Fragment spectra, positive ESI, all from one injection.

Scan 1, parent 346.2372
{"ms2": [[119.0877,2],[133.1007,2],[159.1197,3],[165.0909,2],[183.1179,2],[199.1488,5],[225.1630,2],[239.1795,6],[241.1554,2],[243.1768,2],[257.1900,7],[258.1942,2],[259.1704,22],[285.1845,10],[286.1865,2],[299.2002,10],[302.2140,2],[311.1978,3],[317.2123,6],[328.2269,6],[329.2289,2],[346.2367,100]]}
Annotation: Ion C21H32NO3+, likely [M+H]+ of C21H31NO3; structure open. Retention time: 3.4 min.

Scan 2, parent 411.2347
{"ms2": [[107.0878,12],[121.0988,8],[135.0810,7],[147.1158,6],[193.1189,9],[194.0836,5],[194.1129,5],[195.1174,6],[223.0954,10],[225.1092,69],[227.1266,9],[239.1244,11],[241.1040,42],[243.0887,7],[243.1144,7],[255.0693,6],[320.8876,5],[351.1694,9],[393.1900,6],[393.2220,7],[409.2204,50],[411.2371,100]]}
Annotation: Formula candidates: C20H36NaO7+, score 0.09. Retention time: 3.6 min.

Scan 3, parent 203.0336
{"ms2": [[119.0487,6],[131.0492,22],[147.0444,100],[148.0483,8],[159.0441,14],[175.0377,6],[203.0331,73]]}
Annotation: Ion C11H7O4+, likely [M+H]+ of C11H6O4; structure open. The call may need more than this one scan. Retention time: 3.8 min.
Possible structures for C11H6O4 [M+H]+ (probability): Xanthotoxol, O=c1ccc2cc3ccoc3c(O)c2o1, p=23%; Bergaptol, O=c1ccc2c(O)c3ccoc3cc2o1, p=6%; other, p=71%

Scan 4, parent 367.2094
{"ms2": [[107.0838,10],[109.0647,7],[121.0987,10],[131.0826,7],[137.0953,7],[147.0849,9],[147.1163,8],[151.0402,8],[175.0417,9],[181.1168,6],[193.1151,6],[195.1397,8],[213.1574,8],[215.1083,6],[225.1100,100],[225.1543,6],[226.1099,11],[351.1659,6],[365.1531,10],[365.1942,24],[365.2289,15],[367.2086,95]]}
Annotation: By mass alone: 147.1163 C11H15+, 109.0647 C7H9O+. Retention time: 3.9 min.

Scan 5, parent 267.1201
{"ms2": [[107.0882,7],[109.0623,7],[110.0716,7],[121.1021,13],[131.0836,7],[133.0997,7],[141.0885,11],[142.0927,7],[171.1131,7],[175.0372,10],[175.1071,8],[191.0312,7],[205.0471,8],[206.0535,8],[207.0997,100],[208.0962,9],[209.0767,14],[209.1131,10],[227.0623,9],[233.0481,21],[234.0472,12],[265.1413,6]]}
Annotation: Best ion formula, uncertain: C12H20NaO5+. Retention time: 3.4 min.

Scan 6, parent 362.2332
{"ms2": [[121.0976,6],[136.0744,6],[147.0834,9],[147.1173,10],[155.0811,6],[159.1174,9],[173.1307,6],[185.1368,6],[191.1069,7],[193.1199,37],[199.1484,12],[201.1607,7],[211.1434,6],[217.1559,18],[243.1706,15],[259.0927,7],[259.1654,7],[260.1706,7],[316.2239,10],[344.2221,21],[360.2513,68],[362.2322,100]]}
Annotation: Neutral losses: H2O to 344.2221. By mass alone: 155.0811 C7H11N2O2+, 121.0976 C4H13N2O2+. Retention time: 3.5 min.

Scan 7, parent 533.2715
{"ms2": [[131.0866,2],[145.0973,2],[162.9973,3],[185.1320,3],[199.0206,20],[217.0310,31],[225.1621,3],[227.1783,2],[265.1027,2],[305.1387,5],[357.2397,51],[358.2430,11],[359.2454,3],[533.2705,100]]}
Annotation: Ion C27H42NaO9+, likely [M+Na]+ of C27H42O9; structure open. Retention time: 3.6 min.
Possible structures for C27H42O9 [M+Na]+ (probability): 17alpha-hydroxypregnanolone glucuronide, CC(=O)C1(O)CCC2C3CCC4CC(OC5OC(C(=O)O)C(O)C(O)C5O)CCC4(C)C3CCC21C, p=8%; CC12CCC(O)CC1CCC1C2CCC2(C)C(C(=O)COC3OC(C(=O)O)C(O)C(O)C3O)CCC12, p=6%; other, p=86%

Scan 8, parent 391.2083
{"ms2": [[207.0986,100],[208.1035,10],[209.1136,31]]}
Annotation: Best ion formula, uncertain: C20H32NaO6+. Retention time: 2.9 min.

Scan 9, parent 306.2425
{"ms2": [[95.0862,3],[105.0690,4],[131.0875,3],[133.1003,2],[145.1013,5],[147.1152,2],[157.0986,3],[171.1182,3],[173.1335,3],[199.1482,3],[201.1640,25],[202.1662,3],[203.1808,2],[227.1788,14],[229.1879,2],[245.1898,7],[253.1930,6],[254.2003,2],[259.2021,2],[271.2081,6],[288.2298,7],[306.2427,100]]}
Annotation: Formula candidates: C19H32NO2+, score 0.84. If right, neutral C19H31NO2, [M+H]+. Assuming C19H32NO2+: main product ions: 245.1898 C17H25O+, 227.1788 C17H23+, 201.1640 C15H21+, 145.1013 C11H13+, 105.0690 C8H9+, 95.0862 C7H11+. Retention time: 3.1 min.

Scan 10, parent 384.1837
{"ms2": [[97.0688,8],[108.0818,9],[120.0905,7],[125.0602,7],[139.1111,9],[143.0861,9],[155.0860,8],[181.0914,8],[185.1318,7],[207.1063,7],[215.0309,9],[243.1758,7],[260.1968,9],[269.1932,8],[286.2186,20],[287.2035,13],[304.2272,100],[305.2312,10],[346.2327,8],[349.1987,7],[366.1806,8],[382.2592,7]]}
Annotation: Fragment formulas: 304.2272 C19H30NO2+, 143.0861 C11H11+, 139.1111 C9H15O+. Best ion formula, uncertain: C19H30NO5S+. Retention time: 3.8 min.

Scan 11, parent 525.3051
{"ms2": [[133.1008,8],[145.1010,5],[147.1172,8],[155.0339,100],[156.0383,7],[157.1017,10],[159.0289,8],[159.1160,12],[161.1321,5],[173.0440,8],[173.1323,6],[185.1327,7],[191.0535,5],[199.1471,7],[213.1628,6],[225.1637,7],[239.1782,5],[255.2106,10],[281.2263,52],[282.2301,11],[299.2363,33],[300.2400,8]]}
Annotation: Ion C28H45O9+, likely [M+H]+ of C28H44O9; structure open. Likely class: Steroids and steroid derivatives. Retention time: 4.0 min.

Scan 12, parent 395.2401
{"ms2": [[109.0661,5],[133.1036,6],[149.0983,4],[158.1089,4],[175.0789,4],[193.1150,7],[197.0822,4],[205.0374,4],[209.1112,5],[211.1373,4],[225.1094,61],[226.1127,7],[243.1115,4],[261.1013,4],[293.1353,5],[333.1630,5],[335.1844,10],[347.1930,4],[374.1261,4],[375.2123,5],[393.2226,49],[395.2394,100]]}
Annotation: Fragments: 293.1353 C14H22NaO5+, 225.1094 C10H18NaO4+. Best ion formula, uncertain: C20H36NaO6+. Retention time: 3.9 min.

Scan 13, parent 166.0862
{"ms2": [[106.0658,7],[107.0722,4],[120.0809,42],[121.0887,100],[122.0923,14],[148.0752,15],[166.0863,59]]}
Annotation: Likely Phenylalanine, NC(Cc1ccccc1)C(=O)O (C9H11NO2, [M+H]+). Likely class: Carboxylic acids and derivatives. Retention time: 0.3 min.
Possible structures for C9H11NO2 [M+H]+ (probability): Phenylalanine, NC(Cc1ccccc1)C(=O)O, p=86%; other, p=14%

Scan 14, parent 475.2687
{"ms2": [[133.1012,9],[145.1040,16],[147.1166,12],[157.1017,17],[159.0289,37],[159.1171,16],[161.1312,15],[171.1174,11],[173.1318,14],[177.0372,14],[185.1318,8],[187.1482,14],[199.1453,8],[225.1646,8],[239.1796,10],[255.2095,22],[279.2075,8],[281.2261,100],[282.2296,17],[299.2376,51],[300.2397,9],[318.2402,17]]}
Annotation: Neutral losses: C6H8O6 to 299.2376. By mass alone: 173.1318 C13H17+, 159.1171 C12H15+, 159.0289 C6H7O5+. Retention time: 3.6 min.

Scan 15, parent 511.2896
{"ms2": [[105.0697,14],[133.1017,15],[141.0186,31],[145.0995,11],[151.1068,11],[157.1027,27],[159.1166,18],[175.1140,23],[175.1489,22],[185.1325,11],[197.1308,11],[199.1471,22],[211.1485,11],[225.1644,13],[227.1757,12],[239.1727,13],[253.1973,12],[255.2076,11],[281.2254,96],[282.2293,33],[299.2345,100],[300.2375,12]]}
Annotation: Best ion formula, uncertain: C27H43O9+. This ion alone may not settle the call. Retention time: 3.6 min.

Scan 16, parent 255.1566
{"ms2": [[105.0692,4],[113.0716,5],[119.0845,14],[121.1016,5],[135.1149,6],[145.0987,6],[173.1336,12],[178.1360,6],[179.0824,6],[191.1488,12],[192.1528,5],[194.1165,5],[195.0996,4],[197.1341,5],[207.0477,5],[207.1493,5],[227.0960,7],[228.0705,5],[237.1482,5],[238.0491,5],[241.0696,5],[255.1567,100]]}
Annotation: Best ion formula, uncertain: C12H24NaO4+. Retention time: 3.8 min.

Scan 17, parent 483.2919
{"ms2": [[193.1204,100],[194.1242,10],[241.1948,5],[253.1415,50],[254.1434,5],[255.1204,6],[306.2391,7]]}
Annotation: Best ion formula, uncertain: C24H44NaO8+. Retention time: 3.1 min.

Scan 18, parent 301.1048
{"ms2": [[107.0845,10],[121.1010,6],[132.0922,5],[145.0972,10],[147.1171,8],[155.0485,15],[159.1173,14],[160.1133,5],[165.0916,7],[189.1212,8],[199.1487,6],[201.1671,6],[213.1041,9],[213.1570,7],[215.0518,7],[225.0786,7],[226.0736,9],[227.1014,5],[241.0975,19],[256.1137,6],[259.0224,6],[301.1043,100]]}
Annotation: Best ion formula, uncertain: C15H18NaO5+. Retention time: 3.7 min.

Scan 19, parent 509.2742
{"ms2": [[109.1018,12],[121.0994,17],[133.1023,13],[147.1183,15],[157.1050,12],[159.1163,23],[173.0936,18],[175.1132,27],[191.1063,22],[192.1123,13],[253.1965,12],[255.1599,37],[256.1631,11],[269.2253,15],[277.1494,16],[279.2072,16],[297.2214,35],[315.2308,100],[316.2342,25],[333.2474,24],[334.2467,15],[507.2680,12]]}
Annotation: Best ion formula, uncertain: C27H41O9+. Retention time: 3.8 min.

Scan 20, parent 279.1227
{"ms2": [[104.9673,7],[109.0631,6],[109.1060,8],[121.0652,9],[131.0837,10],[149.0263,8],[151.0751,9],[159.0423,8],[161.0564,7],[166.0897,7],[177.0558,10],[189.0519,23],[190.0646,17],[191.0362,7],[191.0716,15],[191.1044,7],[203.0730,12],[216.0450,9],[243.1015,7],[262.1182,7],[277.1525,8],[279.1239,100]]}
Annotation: Best ion formula, uncertain: C15H19O5+. Retention time: 3.7 min.

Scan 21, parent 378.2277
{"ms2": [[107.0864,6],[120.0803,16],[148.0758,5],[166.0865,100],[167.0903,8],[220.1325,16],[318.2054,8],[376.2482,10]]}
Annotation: Ion C21H32NO5+, likely [M+H]+ of C21H31NO5; structure open. Retention time: 3.5 min.
Possible structures for C21H31NO5 [M+H]+ (probability): O=C(O)CCCCCCCCCCC(=O)NC(Cc1ccccc1)C(=O)O (in silico), p=21%; other, p=79%

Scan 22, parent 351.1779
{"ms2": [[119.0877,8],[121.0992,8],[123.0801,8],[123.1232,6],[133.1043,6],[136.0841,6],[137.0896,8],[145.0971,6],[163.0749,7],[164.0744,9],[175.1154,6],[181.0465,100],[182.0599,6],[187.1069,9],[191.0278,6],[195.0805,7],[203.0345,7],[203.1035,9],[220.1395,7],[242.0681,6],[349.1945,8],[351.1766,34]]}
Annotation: Fragments: 203.1035 C11H16NaO2+, 181.0465 C7H10NaO4+, 123.0801 C8H11O+. Best ion formula, uncertain: C17H28NaO6+. Retention time: 3.7 min.

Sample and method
Species named by the depositors: Chordata
MS platform: maXis
Animal group: amphibian
Health: no disease reported
Material: feces (bile acid extract)
Method: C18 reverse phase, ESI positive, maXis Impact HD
Extract: methanol (100%)
Study: TEST Bile Acids
